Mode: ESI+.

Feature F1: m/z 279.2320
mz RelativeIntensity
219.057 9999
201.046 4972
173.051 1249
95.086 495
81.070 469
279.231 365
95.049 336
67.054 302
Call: The ion is C18H31O2+. This scan alone may not settle the call. tR 554 s.

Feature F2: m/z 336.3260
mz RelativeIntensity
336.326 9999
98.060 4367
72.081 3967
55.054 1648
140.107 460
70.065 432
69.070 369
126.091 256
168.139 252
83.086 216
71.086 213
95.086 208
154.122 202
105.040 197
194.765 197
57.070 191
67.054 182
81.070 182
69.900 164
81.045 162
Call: C22H42NO+; most likely C22H41NO as [M+H]+. No structure assigned. Class: Pyrrolidines. (p = 0.96). tR 554 s.
Annotated peaks: 336.326 precursor | 168.139 C10H18NO+ (C12H24 lost) | 154.122 C9H16NO+ (C13H26 lost) | 140.107 C8H14NO+ (C14H28 lost) | 126.091 C7H12NO+ | 98.060 C5H8NO+ | 95.086 C7H11+ | 83.086 C6H11+ | 81.070 C6H9+ | 72.081 C4H10N+ | 71.086 C5H11+ | 70.065 C4H8N+ | 69.070 C5H9+ | 67.054 C5H7+ | 57.070 C4H9+ | 55.054 C4H7+

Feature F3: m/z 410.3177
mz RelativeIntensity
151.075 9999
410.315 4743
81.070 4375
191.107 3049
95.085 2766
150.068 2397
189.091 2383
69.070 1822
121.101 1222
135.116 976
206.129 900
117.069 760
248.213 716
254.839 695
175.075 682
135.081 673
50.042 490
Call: Fragments with one fitting formula: 135.081 C9H11O+, 121.101 C9H13+, 95.085 C7H11+, 81.070 C6H9+, 69.070 C5H9+. tR 568 s.

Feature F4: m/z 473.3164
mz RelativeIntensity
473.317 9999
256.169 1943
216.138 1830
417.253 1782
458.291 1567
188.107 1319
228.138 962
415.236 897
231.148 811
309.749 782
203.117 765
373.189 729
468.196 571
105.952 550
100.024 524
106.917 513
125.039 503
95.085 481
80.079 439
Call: Mass differences fit C4H8 to 417.253. Fragments with one fitting formula: 95.085 C7H11+. tR 559 s.

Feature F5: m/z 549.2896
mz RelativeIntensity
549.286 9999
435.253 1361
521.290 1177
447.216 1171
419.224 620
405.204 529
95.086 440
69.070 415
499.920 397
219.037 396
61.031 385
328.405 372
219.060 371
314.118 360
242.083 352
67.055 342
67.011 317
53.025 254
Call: Fragments with one fitting formula: 95.086 C7H11+, 69.070 C5H9+, 67.055 C5H7+. tR 555 s.

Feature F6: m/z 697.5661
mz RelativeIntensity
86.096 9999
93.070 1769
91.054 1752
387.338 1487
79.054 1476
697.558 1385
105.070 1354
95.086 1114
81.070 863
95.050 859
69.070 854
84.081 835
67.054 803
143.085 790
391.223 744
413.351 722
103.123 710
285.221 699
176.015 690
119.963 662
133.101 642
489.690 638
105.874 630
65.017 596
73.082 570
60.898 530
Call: Fragments with one fitting formula: 143.085 C11H11+, 133.101 C10H13+, 105.070 C8H9+, 103.123 C5H15N2+, 95.086 C7H11+, 95.050 C6H7O+, 93.070 C7H9+, 91.054 C7H7+, 86.096 C5H12N+, 84.081 C5H10N+, 81.070 C6H9+, 79.054 C6H7+, 69.070 C5H9+, 67.054 C5H7+. Formula candidates: C40H78N2O5P+, score 0.21. tR 578 s.

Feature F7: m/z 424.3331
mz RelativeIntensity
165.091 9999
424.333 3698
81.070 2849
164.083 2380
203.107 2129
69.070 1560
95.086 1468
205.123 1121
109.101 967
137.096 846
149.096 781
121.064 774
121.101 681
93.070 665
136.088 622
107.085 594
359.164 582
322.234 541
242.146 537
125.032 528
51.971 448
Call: Fragments with one fitting formula: 149.096 C10H13O+, 121.101 C9H13+, 109.101 C8H13+, 107.085 C8H11+, 95.086 C7H11+, 93.070 C7H9+, 81.070 C6H9+, 69.070 C5H9+. tR 577 s.

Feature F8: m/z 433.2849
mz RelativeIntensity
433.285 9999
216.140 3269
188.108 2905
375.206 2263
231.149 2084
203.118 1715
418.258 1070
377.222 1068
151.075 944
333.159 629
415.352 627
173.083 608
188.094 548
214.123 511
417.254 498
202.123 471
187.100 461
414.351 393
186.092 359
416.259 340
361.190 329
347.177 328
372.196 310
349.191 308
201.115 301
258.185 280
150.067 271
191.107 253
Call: The ion is C28H37N2O2+. (p = 0.98). tR 558 s.
Annotated peaks: 433.285 precursor | 417.254 C27H33N2O2+ (CH4 lost) | 416.259 C28H34NO2+ (NH3 lost) | 377.222 C24H29N2O2+ (C4H8 lost) | 375.206 C24H27N2O2+ (C4H10 lost) | 349.191 C22H25N2O2+ (C6H12 lost) | 347.177 C22H23N2O2+ (C6H14 lost) | 333.159 C21H21N2O2+ (C7H16 lost) | 258.185 C17H24NO+ (C11H13NO lost) | 231.149 C14H19N2O+ | 214.123 C14H16NO+ | 203.118 C12H15N2O+ | 202.123 C13H16NO+ | 191.107 C12H15O2+ | 188.108 C12H14NO+ | 188.094 C11H12N2O+• | 187.100 C12H13NO+• | 186.092 C12H12NO+ | 173.083 C11H11NO+• | 151.075 C9H11O2+

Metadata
Organism: Mus musculus
MS platform: Q Exactive
Strain: C57BL/6J
Method: Q Exactive
Material: feces
Dataset: Hyperglycemic Gut Antibiotic Resilience
Accession: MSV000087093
